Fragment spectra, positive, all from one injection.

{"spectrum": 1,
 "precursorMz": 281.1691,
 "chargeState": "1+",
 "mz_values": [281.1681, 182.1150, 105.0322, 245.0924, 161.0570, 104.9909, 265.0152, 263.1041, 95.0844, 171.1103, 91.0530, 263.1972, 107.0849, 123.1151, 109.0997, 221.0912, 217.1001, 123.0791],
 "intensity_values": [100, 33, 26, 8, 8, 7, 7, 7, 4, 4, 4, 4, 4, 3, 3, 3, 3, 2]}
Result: Small ions: 107.0849 C8H11+. Formula: undetermined. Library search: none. Observed at 7.5 min.

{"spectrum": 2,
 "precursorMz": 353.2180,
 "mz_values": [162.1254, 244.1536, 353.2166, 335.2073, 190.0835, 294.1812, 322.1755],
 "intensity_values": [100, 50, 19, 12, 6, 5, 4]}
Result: Mass differences fit H2O to 335.2073. Formula candidates: C17H29N4O4+, score 0.44. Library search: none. Observed at 7.7 min.

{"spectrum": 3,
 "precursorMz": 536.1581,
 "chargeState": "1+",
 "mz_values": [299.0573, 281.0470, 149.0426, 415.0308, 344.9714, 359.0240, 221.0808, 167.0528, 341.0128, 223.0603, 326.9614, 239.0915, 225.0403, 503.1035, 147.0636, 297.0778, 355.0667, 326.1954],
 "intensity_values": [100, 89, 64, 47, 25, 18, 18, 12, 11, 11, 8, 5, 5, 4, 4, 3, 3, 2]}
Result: Reads as siloxane background ion. (p = 0.95). Observed at 7.8 min.

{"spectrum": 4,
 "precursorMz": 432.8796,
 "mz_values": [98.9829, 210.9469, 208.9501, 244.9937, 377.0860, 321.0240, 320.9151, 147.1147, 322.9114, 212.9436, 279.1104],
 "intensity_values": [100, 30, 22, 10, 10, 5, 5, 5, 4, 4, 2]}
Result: Reads as inorganic or metal-containing ion. (p = 0.80). Observed at 7.8 min.

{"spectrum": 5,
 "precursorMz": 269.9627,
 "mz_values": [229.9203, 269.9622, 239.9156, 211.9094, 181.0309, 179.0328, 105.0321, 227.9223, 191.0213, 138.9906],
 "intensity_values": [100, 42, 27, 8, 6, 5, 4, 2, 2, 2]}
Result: Reads as inorganic or metal-containing ion. (p = 0.80). Observed at 8.2 min.

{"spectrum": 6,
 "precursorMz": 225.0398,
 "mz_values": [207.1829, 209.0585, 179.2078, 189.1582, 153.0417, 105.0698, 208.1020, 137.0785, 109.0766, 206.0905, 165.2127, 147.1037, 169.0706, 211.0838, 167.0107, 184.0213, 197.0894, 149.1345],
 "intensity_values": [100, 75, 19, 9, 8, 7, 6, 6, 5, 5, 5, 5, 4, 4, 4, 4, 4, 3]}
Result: Formula: undetermined. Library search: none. Observed at 8.2 min.

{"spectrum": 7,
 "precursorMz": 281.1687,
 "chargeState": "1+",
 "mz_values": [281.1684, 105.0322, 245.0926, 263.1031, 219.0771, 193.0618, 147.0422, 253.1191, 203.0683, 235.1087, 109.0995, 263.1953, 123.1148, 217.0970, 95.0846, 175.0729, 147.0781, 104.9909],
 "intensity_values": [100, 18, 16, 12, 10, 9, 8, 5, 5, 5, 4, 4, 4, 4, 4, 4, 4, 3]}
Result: Small ions: 95.0846 C7H11+. Formula: undetermined. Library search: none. Observed at 8.6 min.

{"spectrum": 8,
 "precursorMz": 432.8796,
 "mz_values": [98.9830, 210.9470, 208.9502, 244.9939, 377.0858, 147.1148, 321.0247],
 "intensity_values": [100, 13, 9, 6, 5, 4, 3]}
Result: Reads as inorganic or metal-containing ion. (p = 0.80). Observed at 9.0 min.

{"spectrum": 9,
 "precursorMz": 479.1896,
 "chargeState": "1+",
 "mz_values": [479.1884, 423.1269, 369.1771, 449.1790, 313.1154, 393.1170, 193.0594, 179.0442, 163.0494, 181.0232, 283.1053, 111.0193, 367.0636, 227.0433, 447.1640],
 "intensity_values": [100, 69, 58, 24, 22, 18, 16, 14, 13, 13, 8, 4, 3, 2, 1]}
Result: Mass differences fit CH2O to 449.1790, C4H8 to 423.1269. Formula: undetermined. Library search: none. Observed at 9.3 min.

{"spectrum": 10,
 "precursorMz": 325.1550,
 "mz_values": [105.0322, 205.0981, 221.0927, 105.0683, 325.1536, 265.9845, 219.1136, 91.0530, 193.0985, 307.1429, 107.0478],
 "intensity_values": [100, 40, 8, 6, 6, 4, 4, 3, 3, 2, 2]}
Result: Tentative composition C19H21N2O3+. This scan alone may not settle the call. Observed at 9.6 min.

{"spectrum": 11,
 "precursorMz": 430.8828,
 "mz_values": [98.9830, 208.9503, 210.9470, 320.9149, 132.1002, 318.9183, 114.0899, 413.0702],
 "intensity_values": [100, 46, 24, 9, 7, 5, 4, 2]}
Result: Reads as inorganic or metal-containing ion. (p = 0.80). Observed at 10.3 min.

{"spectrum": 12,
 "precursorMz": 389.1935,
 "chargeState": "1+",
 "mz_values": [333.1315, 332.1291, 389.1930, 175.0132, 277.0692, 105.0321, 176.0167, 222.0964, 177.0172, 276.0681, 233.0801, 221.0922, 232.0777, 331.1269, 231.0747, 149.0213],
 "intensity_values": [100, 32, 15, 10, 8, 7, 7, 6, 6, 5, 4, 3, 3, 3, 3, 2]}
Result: Tentative composition C20H30NaO6+. (p = 0.58). Observed at 10.3 min.
Assigned peaks: m/z 389.1930 precursor | m/z 333.1315 C16H22NaO6+ (C4H8 lost) | m/z 277.0692 C12H14NaO6+ | m/z 233.0801 C13H13O4+

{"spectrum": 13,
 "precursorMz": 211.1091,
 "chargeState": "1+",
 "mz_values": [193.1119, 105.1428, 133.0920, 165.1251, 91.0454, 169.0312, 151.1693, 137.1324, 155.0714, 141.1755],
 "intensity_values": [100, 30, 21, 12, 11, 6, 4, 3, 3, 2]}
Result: Tentative composition C8H20O4P+. This scan alone may not settle the call. Some main peaks are unassigned, so the spectrum may be mixed. Observed at 10.5 min.

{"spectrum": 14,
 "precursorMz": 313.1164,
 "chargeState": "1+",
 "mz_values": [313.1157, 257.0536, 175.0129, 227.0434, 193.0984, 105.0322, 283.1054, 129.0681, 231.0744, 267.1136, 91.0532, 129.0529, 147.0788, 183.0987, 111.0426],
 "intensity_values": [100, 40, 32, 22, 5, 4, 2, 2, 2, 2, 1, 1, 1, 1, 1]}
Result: Mass differences fit C4H8 to 257.0536. Formula candidates: C15H18N2NaO4+, score 0.13. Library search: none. Observed at 10.6 min.

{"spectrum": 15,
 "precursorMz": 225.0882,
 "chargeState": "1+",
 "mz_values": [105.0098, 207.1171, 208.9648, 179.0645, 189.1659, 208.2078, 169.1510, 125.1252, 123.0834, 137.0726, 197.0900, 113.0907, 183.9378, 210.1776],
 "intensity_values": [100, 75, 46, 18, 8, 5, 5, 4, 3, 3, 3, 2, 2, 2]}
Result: Tentative composition C8H18O5P+. Some main peaks are unassigned, so the spectrum may be mixed. Observed at 10.7 min.

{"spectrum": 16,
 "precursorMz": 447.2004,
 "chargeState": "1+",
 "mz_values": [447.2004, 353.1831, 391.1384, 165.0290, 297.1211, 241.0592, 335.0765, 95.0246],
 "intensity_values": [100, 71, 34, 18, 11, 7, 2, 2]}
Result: Mass differences fit C4H8 to 391.1384. Formula candidates: C18H32N4O7P+, score 0.09. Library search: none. Observed at 10.7 min.

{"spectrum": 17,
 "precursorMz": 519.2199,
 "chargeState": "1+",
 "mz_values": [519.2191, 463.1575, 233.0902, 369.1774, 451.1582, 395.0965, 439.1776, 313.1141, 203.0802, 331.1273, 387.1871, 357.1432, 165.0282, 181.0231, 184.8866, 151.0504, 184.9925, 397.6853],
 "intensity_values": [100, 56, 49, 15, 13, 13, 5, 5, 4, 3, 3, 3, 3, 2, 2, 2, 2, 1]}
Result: Mass differences fit C4H8 to 463.1575, C5H8 to 451.1582. Formula: undetermined. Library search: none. Observed at 11.2 min.

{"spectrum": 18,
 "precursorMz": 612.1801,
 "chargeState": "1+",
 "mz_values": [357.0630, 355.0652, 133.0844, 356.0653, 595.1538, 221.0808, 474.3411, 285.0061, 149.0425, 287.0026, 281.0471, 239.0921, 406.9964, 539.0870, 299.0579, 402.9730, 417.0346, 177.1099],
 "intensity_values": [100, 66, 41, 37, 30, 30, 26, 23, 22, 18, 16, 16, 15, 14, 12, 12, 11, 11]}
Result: Reads as siloxane background ion. This scan alone may not settle the call. (p = 0.93). Observed at 11.3 min.

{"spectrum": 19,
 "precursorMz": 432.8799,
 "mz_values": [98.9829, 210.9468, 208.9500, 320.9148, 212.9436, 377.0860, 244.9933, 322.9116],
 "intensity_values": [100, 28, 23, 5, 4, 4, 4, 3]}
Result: Reads as inorganic or metal-containing ion. (p = 0.80). Observed at 11.3 min.

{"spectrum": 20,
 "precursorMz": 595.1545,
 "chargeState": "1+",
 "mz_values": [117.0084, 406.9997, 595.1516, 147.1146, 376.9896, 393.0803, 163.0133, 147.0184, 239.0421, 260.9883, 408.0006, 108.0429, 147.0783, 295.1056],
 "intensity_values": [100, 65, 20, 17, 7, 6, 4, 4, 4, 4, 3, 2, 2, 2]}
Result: Formula candidates: C27H28N2NaO12+, score 0.10. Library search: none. Observed at 11.4 min.

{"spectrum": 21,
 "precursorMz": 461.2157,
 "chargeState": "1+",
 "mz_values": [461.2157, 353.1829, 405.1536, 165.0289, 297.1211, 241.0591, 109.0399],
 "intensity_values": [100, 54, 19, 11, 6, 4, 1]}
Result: Mass differences fit C4H8 to 405.1536. Formula candidates: C19H34N4O7P+, score 0.34; C24H30N4NaO4+, score 0.09. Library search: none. Observed at 11.6 min.

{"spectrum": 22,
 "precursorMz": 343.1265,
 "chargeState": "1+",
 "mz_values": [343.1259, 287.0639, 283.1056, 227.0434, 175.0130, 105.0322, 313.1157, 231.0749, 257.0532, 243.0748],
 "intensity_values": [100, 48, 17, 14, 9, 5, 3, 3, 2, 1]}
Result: Mass differences fit C4H8 to 287.0639, C2H4O2 to 283.1056. Formula: undetermined. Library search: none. Observed at 12.1 min.

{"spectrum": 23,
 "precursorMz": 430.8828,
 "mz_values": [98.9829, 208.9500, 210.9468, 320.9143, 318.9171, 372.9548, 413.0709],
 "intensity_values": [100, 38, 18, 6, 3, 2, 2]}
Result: Reads as inorganic or metal-containing ion. (p = 0.80). Observed at 12.5 min.

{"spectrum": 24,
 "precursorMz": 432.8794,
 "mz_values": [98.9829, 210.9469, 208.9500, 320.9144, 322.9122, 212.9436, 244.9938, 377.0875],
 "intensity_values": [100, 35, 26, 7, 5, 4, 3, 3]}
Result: Reads as inorganic or metal-containing ion. (p = 0.80). Observed at 12.6 min.

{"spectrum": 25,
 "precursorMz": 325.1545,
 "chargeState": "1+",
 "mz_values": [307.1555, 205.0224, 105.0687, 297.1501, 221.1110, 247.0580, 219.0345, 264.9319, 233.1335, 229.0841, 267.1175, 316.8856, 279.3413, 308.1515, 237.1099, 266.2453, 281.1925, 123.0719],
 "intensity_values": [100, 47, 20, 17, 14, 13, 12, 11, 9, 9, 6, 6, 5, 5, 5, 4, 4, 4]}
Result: Tentative composition C19H21N2O3+. Some main peaks are unassigned, so the spectrum may be mixed. Observed at 12.7 min.

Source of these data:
Sample origin: Homo sapiens
Instrument: LTQ Orbitrap Velos
Study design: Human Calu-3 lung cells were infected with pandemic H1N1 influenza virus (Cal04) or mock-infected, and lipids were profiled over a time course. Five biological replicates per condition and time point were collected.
Sample: extract: MPLEx chloroform/methanol, organic phase (lipids); material: cultured lung cells, lipid extract; strain: Calu-3; method: lipidomics LC-MS/MS, positive mode, C18 column, LTQ Orbitrap Velos; time: 24 h; treatment: pandemic H1N1 influenza virus (Cal04)
Project: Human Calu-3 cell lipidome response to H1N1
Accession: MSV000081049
